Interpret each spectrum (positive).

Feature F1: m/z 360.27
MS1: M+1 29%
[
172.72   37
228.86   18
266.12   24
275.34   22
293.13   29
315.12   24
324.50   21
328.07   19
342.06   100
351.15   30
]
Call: Ion formula probably C19H38NO5+. This spectrum alone may not be enough to confirm it. Retention 67.8 min. Collision energy 35.

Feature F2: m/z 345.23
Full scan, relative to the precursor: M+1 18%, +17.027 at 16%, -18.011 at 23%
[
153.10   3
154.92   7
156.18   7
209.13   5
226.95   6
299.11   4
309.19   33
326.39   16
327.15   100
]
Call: Ion formula probably C18H33O6+. This spectrum alone may not be enough to confirm it. Retention 68.8 min. Collision energy 35.

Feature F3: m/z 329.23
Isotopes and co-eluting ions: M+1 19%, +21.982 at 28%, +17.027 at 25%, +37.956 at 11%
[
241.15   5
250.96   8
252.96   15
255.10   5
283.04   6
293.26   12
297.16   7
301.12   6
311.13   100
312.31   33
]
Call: Ion formula probably C18H33O5+. This spectrum alone may not be enough to confirm it. Retention 68.9 min. Collision energy 35.

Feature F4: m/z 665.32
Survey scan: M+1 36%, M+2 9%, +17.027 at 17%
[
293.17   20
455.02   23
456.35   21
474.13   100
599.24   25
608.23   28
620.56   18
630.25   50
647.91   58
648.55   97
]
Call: Ion formula probably C30H45N6O11+. This spectrum alone may not be enough to confirm it. Retention 70.0 min. Collision energy 35.

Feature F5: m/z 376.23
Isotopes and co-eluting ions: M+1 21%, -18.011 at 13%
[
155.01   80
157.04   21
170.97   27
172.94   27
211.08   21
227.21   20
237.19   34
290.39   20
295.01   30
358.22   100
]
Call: Ion formula probably C18H34NO7+. This spectrum alone may not be enough to confirm it. Retention 70.3 min. Collision energy 35.

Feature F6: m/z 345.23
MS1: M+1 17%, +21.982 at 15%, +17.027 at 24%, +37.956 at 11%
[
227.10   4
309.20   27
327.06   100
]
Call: Ion formula probably C18H33O6+. This spectrum alone may not be enough to confirm it. Retention 68.2 min. Collision energy 35.

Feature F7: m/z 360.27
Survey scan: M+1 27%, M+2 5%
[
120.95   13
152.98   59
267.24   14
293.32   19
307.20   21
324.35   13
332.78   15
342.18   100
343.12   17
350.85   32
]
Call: Ion formula probably C19H38NO5+. This spectrum alone may not be enough to confirm it. Retention 67.4 min. Collision energy 35.

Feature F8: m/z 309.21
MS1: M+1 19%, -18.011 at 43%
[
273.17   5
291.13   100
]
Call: Ion formula probably C18H29O4+. This spectrum alone may not be enough to confirm it. Retention 69.8 min. Collision energy 35.

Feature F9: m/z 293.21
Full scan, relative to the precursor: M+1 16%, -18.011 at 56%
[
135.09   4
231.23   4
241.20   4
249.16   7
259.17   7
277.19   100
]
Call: Ion formula probably C18H29O3+. This spectrum alone may not be enough to confirm it. Retention 66.7 min. Collision energy 35.

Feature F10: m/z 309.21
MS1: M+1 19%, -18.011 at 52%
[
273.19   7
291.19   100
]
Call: Ion formula probably C18H29O4+. This spectrum alone may not be enough to confirm it. Retention 70.2 min. Collision energy 35.

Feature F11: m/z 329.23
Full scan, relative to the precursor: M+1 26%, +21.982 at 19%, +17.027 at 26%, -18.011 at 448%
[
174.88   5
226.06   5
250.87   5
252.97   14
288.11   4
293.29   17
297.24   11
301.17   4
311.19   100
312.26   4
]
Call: Ion formula probably C18H33O5+. This spectrum alone may not be enough to confirm it. Retention 69.5 min. Collision energy 35.

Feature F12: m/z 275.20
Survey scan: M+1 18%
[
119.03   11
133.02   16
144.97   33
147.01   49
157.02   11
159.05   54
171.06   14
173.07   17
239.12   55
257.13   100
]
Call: Ion formula probably C18H27O2+. This spectrum alone may not be enough to confirm it. Retention 67.0 min. Collision energy 35.

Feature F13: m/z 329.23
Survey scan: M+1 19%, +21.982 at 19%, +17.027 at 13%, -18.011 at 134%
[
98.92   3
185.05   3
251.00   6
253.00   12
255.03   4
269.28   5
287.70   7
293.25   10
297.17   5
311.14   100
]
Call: Ion formula probably C18H33O5+. This spectrum alone may not be enough to confirm it. Retention 68.6 min. Collision energy 35.

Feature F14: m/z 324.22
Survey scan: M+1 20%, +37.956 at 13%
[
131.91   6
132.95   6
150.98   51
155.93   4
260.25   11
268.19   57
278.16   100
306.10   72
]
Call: Ion formula probably C18H30NO4+. This spectrum alone may not be enough to confirm it. Retention 69.1 min. Collision energy 35.

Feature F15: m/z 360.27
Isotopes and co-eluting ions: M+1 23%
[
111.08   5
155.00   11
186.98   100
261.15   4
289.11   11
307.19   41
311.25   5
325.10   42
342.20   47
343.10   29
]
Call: Ion formula probably C19H38NO5+. This spectrum alone may not be enough to confirm it. Retention 69.5 min. Collision energy 35.

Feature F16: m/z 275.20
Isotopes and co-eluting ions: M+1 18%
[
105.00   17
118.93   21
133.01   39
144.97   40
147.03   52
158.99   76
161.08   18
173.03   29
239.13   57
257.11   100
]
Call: Ion formula probably C18H27O2+. This spectrum alone may not be enough to confirm it. Retention 67.6 min. Collision energy 35.

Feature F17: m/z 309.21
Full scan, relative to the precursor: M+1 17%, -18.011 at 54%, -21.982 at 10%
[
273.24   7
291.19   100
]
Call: Ion formula probably C18H29O4+. This spectrum alone may not be enough to confirm it. Estimated probability 0.81. Retention 69.7 min. Collision energy 35.

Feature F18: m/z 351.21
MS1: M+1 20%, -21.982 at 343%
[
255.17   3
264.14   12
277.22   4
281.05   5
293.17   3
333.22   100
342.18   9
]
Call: Ion formula probably C18H32NaO5+. This spectrum alone may not be enough to confirm it. Retention 69.0 min. Collision energy 35.

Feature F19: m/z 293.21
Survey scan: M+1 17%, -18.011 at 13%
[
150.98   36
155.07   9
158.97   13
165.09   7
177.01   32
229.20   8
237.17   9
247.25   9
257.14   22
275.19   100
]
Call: Ion formula probably C18H29O3+. This spectrum alone may not be enough to confirm it. Retention 69.0 min. Collision energy 35.

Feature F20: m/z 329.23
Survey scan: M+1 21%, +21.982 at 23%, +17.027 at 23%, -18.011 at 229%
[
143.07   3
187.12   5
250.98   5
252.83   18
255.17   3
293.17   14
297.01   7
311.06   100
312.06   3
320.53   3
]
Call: Ion formula probably C18H33O5+. This spectrum alone may not be enough to confirm it. Retention 68.5 min. Collision energy 35.

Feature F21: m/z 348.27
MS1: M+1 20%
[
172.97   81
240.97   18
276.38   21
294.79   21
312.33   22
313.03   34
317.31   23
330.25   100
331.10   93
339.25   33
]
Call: Ion formula probably C18H38NO5+. This spectrum alone may not be enough to confirm it. Retention 66.6 min. Collision energy 35.

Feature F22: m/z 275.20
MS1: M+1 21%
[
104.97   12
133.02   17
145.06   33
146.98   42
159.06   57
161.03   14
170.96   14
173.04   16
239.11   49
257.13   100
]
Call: Ion formula probably C18H27O2+. This spectrum alone may not be enough to confirm it. Retention 66.5 min. Collision energy 35.

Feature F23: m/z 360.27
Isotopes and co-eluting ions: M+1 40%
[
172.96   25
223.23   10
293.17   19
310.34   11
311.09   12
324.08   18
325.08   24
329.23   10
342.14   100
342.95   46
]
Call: Ion formula probably C19H38NO5+. This spectrum alone may not be enough to confirm it. Retention 68.1 min. Collision energy 35.

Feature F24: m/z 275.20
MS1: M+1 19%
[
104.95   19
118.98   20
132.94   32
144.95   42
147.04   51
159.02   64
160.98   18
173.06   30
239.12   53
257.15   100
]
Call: Ion formula probably C18H27O2+. This spectrum alone may not be enough to confirm it. Retention 67.8 min. Collision energy 35.

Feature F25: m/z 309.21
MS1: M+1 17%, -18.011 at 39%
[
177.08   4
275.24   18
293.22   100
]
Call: Ion formula probably C18H29O4+. This spectrum alone may not be enough to confirm it. Retention 69.8 min. Collision energy 35.

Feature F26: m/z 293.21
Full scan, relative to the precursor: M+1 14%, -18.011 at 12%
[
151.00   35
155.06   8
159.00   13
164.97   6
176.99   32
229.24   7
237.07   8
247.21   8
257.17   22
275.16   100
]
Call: Ion formula probably C18H29O3+. This spectrum alone may not be enough to confirm it. Retention 69.0 min. Collision energy 35.

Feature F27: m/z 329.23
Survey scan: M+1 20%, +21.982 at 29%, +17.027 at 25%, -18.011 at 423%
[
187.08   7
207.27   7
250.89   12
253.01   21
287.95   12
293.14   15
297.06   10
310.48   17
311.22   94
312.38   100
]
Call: Ion formula probably C18H33O5+. This spectrum alone may not be enough to confirm it. Retention 69.0 min. Collision energy 35.

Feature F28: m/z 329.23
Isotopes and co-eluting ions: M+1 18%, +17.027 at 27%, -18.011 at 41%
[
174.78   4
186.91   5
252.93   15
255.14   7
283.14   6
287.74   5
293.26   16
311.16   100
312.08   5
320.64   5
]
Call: Ion formula probably C18H33O5+. This spectrum alone may not be enough to confirm it. Retention 66.7 min. Collision energy 35.

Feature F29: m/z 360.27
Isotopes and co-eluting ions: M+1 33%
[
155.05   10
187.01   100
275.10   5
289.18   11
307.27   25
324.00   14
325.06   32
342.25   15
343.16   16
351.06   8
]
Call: Ion formula probably C19H38NO5+. This spectrum alone may not be enough to confirm it. Retention 69.6 min. Collision energy 35.

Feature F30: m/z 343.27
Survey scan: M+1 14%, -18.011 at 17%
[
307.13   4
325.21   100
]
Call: Ion formula probably C20H39O2S+. This spectrum alone may not be enough to confirm it. Retention 68.1 min. Collision energy 35.

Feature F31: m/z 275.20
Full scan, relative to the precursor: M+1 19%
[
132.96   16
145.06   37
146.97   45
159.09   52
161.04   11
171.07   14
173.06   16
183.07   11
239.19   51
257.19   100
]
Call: Ion formula probably C18H27O2+. This spectrum alone may not be enough to confirm it. Retention 67.0 min. Collision energy 35.

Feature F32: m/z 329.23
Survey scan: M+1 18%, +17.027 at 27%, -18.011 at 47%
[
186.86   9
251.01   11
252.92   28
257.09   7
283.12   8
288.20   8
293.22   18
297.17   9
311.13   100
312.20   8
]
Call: Ion formula probably C18H33O5+. This spectrum alone may not be enough to confirm it. Retention 66.8 min. Collision energy 35.

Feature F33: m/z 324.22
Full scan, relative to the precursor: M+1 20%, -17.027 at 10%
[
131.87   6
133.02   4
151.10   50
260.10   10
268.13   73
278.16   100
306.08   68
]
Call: Ion formula probably C18H30NO4+. This spectrum alone may not be enough to confirm it. Retention 69.0 min. Collision energy 35.

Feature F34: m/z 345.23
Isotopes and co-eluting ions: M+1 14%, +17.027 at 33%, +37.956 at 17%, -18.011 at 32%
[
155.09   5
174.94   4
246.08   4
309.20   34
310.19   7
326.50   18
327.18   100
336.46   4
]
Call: Ion formula probably C18H33O6+. This spectrum alone may not be enough to confirm it. Retention 68.1 min. Collision energy 35.

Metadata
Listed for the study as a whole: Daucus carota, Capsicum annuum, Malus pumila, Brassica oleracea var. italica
Mass spectrometer: LTQ-FT (Thermo Fisher Scientific)
Sample: organism: Solanum melongena; tissue: fruit; isolate: KDRI2022_SE62_KP006
Title: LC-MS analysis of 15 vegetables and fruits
